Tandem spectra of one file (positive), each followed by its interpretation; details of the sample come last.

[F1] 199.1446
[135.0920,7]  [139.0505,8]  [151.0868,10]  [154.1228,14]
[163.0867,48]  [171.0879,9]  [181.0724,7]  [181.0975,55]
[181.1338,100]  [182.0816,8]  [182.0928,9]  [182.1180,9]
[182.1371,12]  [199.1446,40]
C10H19N2O2+; most likely C10H18N2O2 as [M+H]+. No structure assigned. RT = 0.4 min

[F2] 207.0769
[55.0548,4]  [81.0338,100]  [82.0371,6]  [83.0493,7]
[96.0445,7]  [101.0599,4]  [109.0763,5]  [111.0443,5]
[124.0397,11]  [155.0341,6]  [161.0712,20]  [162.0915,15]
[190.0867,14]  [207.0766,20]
C10H11N2O3+; most likely C10H10N2O3 as [M+H]+. No structure assigned. RT = 0.5 min.
Peak assignments: 207.0766 precursor | 161.0712 C9H9N2O+ loss of CH2O2 | 124.0397 C6H6NO2+ loss of C4H5NO | 111.0443 C6H7O2+ loss of C4H4N2O | 109.0763 C6H9N2+ loss of C4H2O3 | 96.0445 C5H6NO+ loss of C5H5NO2 | 83.0493 C5H7O+ loss of C5H4N2O2 | 81.0338 C5H5O+ loss of C5H6N2O2 | 55.0548 C4H7+ loss of C6H4N2O3

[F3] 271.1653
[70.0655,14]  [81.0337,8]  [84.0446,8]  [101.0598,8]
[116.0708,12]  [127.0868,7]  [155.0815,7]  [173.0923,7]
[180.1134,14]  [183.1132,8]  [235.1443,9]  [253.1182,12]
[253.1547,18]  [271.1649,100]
Best ion formula, uncertain: C13H23N2O4+. This ion alone may not settle the call. RT = 0.5 min.
Peak assignments: 271.1649 precursor | 253.1547 C13H21N2O3+ loss of H2O | 235.1443 C13H19N2O2+ loss of 2 H2O | 183.1132 C9H15N2O2+ loss of C4H8O2 | 173.0923 C7H13N2O3+ loss of C6H10O | 155.0815 C7H11N2O2+ loss of C6H12O2 | 127.0868 C6H11N2O+ loss of C7H12O3 | 116.0708 C5H10NO2+ loss of C8H13NO2 | 101.0598 C5H9O2+ loss of C8H14N2O2 | 84.0446 C4H6NO+ loss of C9H17NO3 | 81.0337 C5H5O+ loss of C8H18N2O3 | 70.0655 C4H8N+

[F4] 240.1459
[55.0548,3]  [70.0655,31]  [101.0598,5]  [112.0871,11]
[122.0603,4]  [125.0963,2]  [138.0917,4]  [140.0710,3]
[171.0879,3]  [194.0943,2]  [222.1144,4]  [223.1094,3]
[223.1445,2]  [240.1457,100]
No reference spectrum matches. Candidate ion formulas, none certain: C10H18N5O2+ 0.77. Assuming C10H18N5O2+: fragment formulas: 171.0879 C6H11N4O2+, 140.0710 C7H10NO2+, 138.0917 C8H12NO+, 122.0603 C7H8NO+, 112.0871 C5H10N3+, 101.0598 C5H9O2+, 70.0655 C4H8N+, 55.0548 C4H7+. RT = 0.5 min

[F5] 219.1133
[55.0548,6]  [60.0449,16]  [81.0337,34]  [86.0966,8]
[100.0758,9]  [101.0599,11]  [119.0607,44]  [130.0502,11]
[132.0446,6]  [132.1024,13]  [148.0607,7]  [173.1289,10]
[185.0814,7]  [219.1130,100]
Best ion formula, uncertain: C12H15N2O2+. RT = 0.7 min.
Peak assignments: 219.1130 precursor | 132.0446 C8H6NO+ loss of C4H9NO | 119.0607 C7H7N2+ loss of C5H8O2 | 101.0599 C5H9O2+ loss of C7H6N2 | 100.0758 C5H10NO+ loss of C7H5NO | 81.0337 C5H5O+ loss of C7H10N2O | 60.0449 C2H6NO+ loss of C10H9NO | 55.0548 C4H7+ loss of C8H8N2O2
Structure candidates for C12H14N2O2 [M+H]+, most likely first: 5-(benzimidazol-1-yl)pentanoic acid, O=C(O)CCCCn1cnc2ccccc21 (11%) | something else (89%)

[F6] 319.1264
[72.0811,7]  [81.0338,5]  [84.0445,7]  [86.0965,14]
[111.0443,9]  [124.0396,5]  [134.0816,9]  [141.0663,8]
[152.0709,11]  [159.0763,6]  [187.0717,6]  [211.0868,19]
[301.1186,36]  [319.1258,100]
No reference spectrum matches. No formula scored well. Low-mass fragments fit 159.0763 C6H11N2O3+, 152.0709 C8H10NO2+, 141.0663 C6H9N2O2+, 134.0816 C5H12NO3+, 124.0396 C6H6NO2+, 111.0443 C6H7O2+, 86.0965 C5H12N+, 84.0445 C4H6NO+, 81.0338 C5H5O+, 72.0811 C4H10N+. Commonly read as 86.0965 (leucine or isoleucine immonium), 84.0445 (glutamate or glutamine fragment), though other structures fit. RT = 0.8 min

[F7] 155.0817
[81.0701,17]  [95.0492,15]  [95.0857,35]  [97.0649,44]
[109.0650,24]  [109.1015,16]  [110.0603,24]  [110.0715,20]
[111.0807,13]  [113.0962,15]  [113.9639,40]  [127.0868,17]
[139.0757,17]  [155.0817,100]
Composition C7H11N2O2+; not identified further. RT = 0.8 min

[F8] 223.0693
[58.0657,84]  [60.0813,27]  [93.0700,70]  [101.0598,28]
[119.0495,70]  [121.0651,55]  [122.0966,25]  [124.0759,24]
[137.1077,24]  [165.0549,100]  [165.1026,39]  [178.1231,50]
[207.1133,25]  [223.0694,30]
Composition C8H12N2NaO4+; not identified further. This ion alone may not settle the call. RT = 0.8 min.
Peak assignments: 223.0694 precursor | 124.0759 C7H10NO+ loss of CH2NNaO3 | 121.0651 C8H9O+ loss of H3N2NaO3 | 119.0495 C8H7O+ loss of H5N2NaO3 | 101.0598 C5H9O2+ loss of C3H3N2NaO2 | 93.0700 C7H9+ loss of CH3N2NaO4 | 60.0813 C3H10N+ loss of C5H2NNaO4 | 58.0657 C3H8N+ loss of C5H4NNaO4

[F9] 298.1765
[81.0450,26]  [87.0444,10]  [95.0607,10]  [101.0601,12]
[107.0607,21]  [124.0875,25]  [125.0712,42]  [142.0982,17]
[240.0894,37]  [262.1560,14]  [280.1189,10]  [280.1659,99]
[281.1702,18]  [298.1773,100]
C14H24N3O4+; most likely C14H23N3O4 as [M+H]+. No structure assigned. Likely class: Fatty Acyls. RT = 0.9 min.
Peak assignments: 298.1773 precursor | 280.1659 C14H22N3O3+ loss of H2O | 262.1560 C14H20N3O2+ loss of 2 H2O | 142.0982 C6H12N3O+ loss of C8H12O3 | 125.0712 C6H9N2O+ loss of C8H15NO3 | 124.0875 C6H10N3+ loss of C8H14O4 | 107.0607 C6H7N2+ loss of C8H17NO4 | 101.0601 C5H9O2+ loss of C9H15N3O2 | 95.0607 C5H7N2+ | 87.0444 C4H7O2+ | 81.0450 C4H5N2+
Structure candidates for C14H23N3O4 [M+H]+, most likely first: O=C(O)CCCCCCC(=O)NC(CO)Cc1cnc[nH]1 (in silico) (20%) | something else (80%)

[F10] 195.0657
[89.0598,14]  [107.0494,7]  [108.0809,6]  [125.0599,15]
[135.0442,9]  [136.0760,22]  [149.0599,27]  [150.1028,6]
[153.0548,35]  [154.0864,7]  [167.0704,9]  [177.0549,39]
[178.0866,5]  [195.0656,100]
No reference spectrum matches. No formula scored well. Mass differences fit H2O to 177.0549, C2H2O to 153.0548, CH2O2 to 149.0599, C2H4O2 to 135.0442. Low-mass fragments fit 153.0548 C8H9O3+, 125.0599 C7H9O2+, 107.0494 C7H7O+, 89.0598 C4H9O2+. Commonly read as 89.0598 (polyethylene glycol unit), though other structures fit. RT = 1.1 min

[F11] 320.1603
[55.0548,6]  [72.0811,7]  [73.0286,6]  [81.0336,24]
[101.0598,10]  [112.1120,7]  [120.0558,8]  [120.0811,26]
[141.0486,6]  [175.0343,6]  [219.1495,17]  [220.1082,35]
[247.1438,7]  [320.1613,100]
Best ion formula, uncertain: C16H22N3O4+. This ion alone may not settle the call. RT = 1.2 min.
Peak assignments: 320.1613 precursor | 247.1438 C14H19N2O2+ loss of C2H3NO2 | 220.1082 C11H14N3O2+ loss of C5H8O2 | 219.1495 C13H19N2O+ loss of C3H3NO3 | 120.0811 C8H10N+ | 120.0558 C6H6N3+ | 112.1120 C7H14N+ | 101.0598 C5H9O2+ | 81.0336 C5H5O+ | 73.0286 C3H5O2+ | 72.0811 C4H10N+ | 55.0548 C4H7+

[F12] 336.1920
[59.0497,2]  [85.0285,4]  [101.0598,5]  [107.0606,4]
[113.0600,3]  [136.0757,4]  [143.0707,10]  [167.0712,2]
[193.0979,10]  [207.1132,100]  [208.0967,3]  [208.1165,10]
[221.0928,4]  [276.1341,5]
Best ion formula, uncertain: C17H26N3O4+. RT = 1.6 min.
Peak assignments: 276.1341 C14H18N3O3+ loss of C3H8O | 207.1132 C11H15N2O2+ loss of C6H11NO2 | 193.0979 C10H13N2O2+ loss of C7H13NO2 | 143.0707 C7H11O3+ loss of C10H15N3O | 136.0757 C8H10NO+ | 101.0598 C5H9O2+

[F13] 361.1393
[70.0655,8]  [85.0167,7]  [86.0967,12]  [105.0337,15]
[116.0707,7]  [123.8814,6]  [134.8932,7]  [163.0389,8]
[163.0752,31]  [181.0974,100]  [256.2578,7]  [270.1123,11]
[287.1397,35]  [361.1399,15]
C18H21N2O6+; most likely C18H20N2O6 as [M+H]+. No structure assigned. RT = 1.7 min.
Peak assignments: 361.1399 precursor | 287.1397 C16H19N2O3+ loss of C2H2O3 | 270.1123 C16H16NO3+ loss of C2H5NO3 | 181.0974 C9H13N2O2+ loss of C9H8O4 | 163.0752 C10H11O2+ loss of C8H10N2O4 | 163.0389 C9H7O3+ loss of C9H14N2O3 | 116.0707 C5H10NO2+ | 105.0337 C7H5O+ | 86.0967 C5H12N+ | 70.0655 C4H8N+

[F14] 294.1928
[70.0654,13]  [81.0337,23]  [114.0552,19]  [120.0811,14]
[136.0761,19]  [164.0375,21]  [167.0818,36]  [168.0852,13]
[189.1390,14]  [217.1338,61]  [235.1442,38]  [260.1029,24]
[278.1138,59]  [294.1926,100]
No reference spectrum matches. No formula scored well. Low-mass fragments fit 167.0818 C8H11N2O2+, 120.0811 C8H10N+, 81.0337 C5H5O+, 70.0654 C4H8N+. Commonly read as 120.0811 (phenylalanine immonium), 70.0654 (proline immonium), though other structures fit. RT = 2.0 min

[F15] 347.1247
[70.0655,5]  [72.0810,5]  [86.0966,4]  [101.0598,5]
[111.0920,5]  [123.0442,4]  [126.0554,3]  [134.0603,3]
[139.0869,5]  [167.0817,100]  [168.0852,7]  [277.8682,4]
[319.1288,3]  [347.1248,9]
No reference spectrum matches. Candidate ion formulas, none certain: C17H19N2O6+ 0.22. Low-mass fragments fit 167.0817 C8H11N2O2+, 139.0869 C7H11N2O+, 72.0810 C4H10N+, 70.0655 C4H8N+. RT = 2.0 min

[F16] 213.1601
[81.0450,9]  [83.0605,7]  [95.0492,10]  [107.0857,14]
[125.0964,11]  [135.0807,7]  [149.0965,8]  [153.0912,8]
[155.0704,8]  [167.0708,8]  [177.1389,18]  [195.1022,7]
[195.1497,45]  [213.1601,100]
C11H21N2O2+; most likely C11H20N2O2 as [M+H]+. No structure assigned. RT = 2.1 min.
Peak assignments: 213.1601 precursor | 195.1497 C11H19N2O+ loss of H2O | 177.1389 C11H17N2+ loss of 2 H2O | 153.0912 C9H13O2+ loss of C2H8N2 | 149.0965 C10H13O+ loss of CH8N2O | 135.0807 C9H11O+ loss of C2H10N2O | 125.0964 C8H13O+ loss of C3H8N2O | 107.0857 C8H11+ loss of C3H10N2O2 | 95.0492 C6H7O+ loss of C5H14N2O | 83.0605 C4H7N2+ loss of C7H14O2 | 81.0450 C4H5N2+ loss of C7H16O2

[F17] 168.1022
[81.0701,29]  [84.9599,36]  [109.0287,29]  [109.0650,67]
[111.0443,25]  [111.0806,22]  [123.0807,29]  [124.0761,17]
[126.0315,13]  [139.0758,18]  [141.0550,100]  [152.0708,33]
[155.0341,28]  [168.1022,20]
Composition C9H14NO2+; not identified further. RT = 2.1 min.
Peak assignments: 168.1022 precursor | 152.0708 C8H10NO2+ loss of CH4 | 139.0758 C8H11O2+ loss of CH3N | 124.0761 C7H10NO+ loss of C2H4O | 123.0807 C8H11O+ loss of CH3NO | 111.0806 C7H11O+ loss of C2H3NO | 111.0443 C6H7O2+ loss of C3H7N | 109.0650 C7H9O+ loss of C2H5NO | 109.0287 C6H5O2+ loss of C3H9N | 81.0701 C6H9+ loss of C3H5NO2
Structure candidates for C9H13NO2 [M+H]+, most likely first: Azaspirodecanedione, O=C1CC2(CCCC2)CC(=O)N1 (28%) | something else (72%)

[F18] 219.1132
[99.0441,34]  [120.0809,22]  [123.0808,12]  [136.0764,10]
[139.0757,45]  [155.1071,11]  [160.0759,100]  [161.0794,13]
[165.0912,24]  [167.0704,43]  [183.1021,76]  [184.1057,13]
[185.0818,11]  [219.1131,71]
Tentatively N-Acetylserotonin, CC(=O)NCCc1c[nH]c2ccc(O)cc12 or a related isomer (C12H14N2O2, [M+H]+). RT = 2.1 min.
Peak assignments: 219.1131 precursor | 165.0912 C10H13O2+ loss of C2H2N2 | 160.0759 C10H10NO+ loss of C2H5NO | 139.0757 C8H11O2+ loss of C4H4N2 | 136.0764 C8H10NO+ loss of C4H5NO | 123.0808 C8H11O+ loss of C4H4N2O | 120.0809 C8H10N+ loss of C4H5NO2 | 99.0441 C5H7O2+ loss of C7H8N2
Structure candidates for C12H14N2O2 [M+H]+, most likely first: N-Acetylserotonin, CC(=O)NCCc1c[nH]c2ccc(O)cc12 (13%) | something else (87%)

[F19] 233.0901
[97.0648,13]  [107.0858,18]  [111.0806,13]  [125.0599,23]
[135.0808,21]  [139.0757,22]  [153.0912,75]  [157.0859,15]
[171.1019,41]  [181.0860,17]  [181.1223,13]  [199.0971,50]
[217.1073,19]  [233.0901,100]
C10H14N2NaO3+; most likely C10H14N2O3 as [M+Na]+. No structure assigned. This ion alone may not settle the call. RT = 2.2 min.
Peak assignments: 233.0901 precursor | 181.0860 C10H13O3+ loss of HN2Na | 157.0859 C8H13O3+ loss of C2HN2Na | 153.0912 C9H13O2+ loss of CHN2NaO | 139.0757 C8H11O2+ loss of C2H3N2NaO | 135.0808 C9H11O+ loss of CH3N2NaO2 | 125.0599 C7H9O2+ loss of C3H5N2NaO | 111.0806 C7H11O+ loss of C3H3N2NaO2 | 107.0858 C8H11+ loss of C2H3N2NaO3 | 97.0648 C6H9O+ loss of C4H5N2NaO2

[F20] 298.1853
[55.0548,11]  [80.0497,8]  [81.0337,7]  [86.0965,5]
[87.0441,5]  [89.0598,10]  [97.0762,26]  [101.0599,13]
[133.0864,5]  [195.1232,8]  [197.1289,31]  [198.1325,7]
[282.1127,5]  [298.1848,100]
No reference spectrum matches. No formula scored well. Low-mass fragments fit 133.0864 C6H13O3+, 101.0599 C5H9O2+, 97.0762 C5H9N2+, 89.0598 C4H9O2+, 87.0441 C4H7O2+, 86.0965 C5H12N+, 81.0337 C5H5O+, 80.0497 C5H6N+, 55.0548 C4H7+. Commonly read as 133.0864 (polyethylene glycol unit), 89.0598 (polyethylene glycol unit), 86.0965 (leucine or isoleucine immonium), though other structures fit. RT = 2.2 min

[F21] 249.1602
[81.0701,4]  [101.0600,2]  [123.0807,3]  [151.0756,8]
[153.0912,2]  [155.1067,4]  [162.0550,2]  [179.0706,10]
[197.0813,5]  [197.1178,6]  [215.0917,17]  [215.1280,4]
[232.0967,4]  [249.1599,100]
Composition C14H21N2O2+; not identified further. This scan alone may not settle the call. RT = 2.4 min

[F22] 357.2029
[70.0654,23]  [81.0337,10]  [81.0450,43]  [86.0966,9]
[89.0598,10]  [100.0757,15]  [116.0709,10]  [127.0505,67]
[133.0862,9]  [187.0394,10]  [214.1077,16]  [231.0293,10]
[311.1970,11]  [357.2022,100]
Best ion formula, uncertain: C17H29N2O6+. RT = 2.4 min.
Peak assignments: 357.2022 precursor | 311.1970 C16H27N2O4+ loss of CH2O2 | 214.1077 C10H16NO4+ loss of C7H13NO2 | 187.0394 C11H7O3+ loss of C6H22N2O3 | 133.0862 C6H13O3+ | 127.0505 C5H7N2O2+ | 116.0709 C5H10NO2+ | 100.0757 C5H10NO+ | 89.0598 C4H9O2+ | 86.0966 C5H12N+ | 81.0450 C4H5N2+ | 81.0337 C5H5O+ | 70.0654 C4H8N+

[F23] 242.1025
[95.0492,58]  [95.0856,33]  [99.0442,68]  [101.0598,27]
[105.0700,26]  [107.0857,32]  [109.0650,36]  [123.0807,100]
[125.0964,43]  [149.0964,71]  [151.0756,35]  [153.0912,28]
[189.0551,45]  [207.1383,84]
C11H16NO5+; most likely C11H12O5 as [M+NH4]+. No structure assigned. RT = 2.4 min.
Peak assignments: 189.0551 C11H9O3+ loss of 2 H2O + NH3 | 153.0912 C9H13O2+ loss of C2H3NO3 | 151.0756 C9H11O2+ loss of C2H5NO3 | 149.0964 C10H13O+ loss of CH3NO4 | 125.0964 C8H13O+ loss of C3H3NO4 | 123.0807 C8H11O+ loss of C3H5NO4 | 109.0650 C7H9O+ loss of C4H7NO4 | 107.0857 C8H11+ loss of C3H5NO5 | 105.0700 C8H9+ loss of C3H7NO5 | 101.0598 C5H9O2+ loss of C6H7NO3 | 99.0442 C5H7O2+ loss of C6H9NO3 | 95.0856 C7H11+ loss of C4H5NO5 | 95.0492 C6H7O+ loss of C5H9NO4

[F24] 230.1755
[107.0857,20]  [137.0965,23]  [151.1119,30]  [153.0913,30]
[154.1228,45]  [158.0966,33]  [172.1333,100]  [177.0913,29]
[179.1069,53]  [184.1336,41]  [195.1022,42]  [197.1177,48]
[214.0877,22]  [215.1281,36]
Best ion formula, uncertain: C12H24NO3+. RT = 2.5 min.
Peak assignments: 184.1336 C10H18NO2+ loss of C2H6O | 172.1333 C9H18NO2+ loss of C3H6O | 154.1228 C9H16NO+ loss of C3H8O2 | 153.0913 C9H13O2+ loss of C3H11NO | 151.1119 C10H15O+ loss of C2H9NO2 | 137.0965 C9H13O+ loss of C3H11NO2 | 107.0857 C8H11+ loss of C4H13NO3

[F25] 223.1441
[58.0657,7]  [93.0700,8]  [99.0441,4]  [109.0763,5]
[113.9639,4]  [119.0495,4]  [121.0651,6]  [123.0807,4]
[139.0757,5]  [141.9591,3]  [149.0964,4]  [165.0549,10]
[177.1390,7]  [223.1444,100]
Best ion formula, uncertain: C12H19N2O2+. The call may need more than this one scan. RT = 2.5 min.
Peak assignments: 223.1444 precursor | 177.1390 C11H17N2+ loss of CH2O2 | 149.0964 C10H13O+ loss of C2H6N2O | 139.0757 C8H11O2+ loss of C4H8N2 | 123.0807 C8H11O+ loss of C4H8N2O | 121.0651 C8H9O+ loss of C4H10N2O | 119.0495 C8H7O+ loss of C4H12N2O | 109.0763 C6H9N2+ loss of C6H10O2 | 99.0441 C5H7O2+ loss of C7H12N2 | 93.0700 C7H9+ loss of C5H10N2O2 | 58.0657 C3H8N+ loss of C9H11NO2

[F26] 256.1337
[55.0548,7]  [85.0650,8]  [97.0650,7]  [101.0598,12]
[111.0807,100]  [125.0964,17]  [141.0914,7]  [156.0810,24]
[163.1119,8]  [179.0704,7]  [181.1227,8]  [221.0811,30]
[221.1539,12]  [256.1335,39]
C16H18NO2+; most likely C16H18NO2 as [M]+. No structure assigned. RT = 2.5 min.
Peak assignments: 256.1335 precursor | 163.1119 C11H15O+ loss of C5H3NO | 156.0810 C11H10N+ loss of C5H8O2 | 141.0914 C8H13O2+ loss of C8H5N | 125.0964 C8H13O+ loss of C8H5NO | 111.0807 C7H11O+ loss of C9H7NO | 101.0598 C5H9O2+ loss of C11H9N | 97.0650 C6H9O+ loss of C10H9NO | 85.0650 C5H9O+ loss of C11H9NO | 55.0548 C4H7+
Structure candidates for C16H18NO2 [M]+, most likely first: O=C(O)CCCC[n+]1ccc(-c2ccccc2)cc1 (in silico) (16%) | something else (84%)

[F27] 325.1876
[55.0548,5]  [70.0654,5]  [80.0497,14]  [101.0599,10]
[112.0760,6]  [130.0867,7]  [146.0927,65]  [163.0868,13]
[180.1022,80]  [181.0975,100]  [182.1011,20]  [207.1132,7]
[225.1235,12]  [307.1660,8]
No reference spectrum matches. Candidate ion formulas, none certain: C15H25N4O4+ 0.50. If right, neutral C15H24N4O4, [M+H]+. Assuming C15H25N4O4+: fragment formulas: 225.1235 C11H17N2O3+, 207.1132 C11H15N2O2+, 181.0975 C9H13N2O2+, 180.1022 C10H14NO2+, 163.0868 C9H11N2O+, 146.0927 C5H12N3O2+, 130.0867 C6H12NO2+, 112.0760 C6H10NO+, 101.0599 C5H9O2+, 80.0497 C5H6N+, 70.0654 C4H8N+, 55.0548 C4H7+. RT = 2.5 min

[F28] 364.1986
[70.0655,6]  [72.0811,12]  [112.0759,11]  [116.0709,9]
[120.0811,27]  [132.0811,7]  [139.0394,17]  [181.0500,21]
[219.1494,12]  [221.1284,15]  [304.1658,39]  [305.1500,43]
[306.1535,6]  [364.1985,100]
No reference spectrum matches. No formula scored well. Low-mass fragments fit 139.0394 C7H7O3+, 132.0811 C9H10N+, 120.0811 C8H10N+, 116.0709 C5H10NO2+, 112.0759 C6H10NO+, 72.0811 C4H10N+, 70.0655 C4H8N+. Commonly read as 120.0811 (phenylalanine immonium), though other structures fit. RT = 2.6 min

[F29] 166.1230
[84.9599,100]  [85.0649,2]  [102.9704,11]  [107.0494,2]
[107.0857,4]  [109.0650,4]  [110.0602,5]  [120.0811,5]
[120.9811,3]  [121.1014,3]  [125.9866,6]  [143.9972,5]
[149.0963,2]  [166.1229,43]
Best ion formula, uncertain: C10H16NO+. Much of the strong signal is not assigned to this ion. RT = 2.6 min

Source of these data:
Organism or sample type: Homo sapiens
Mass spectrometer: Q Exactive
Study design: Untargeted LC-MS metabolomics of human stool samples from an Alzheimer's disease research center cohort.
Material: stool
Dataset: U19 Stanford ADRC Samples
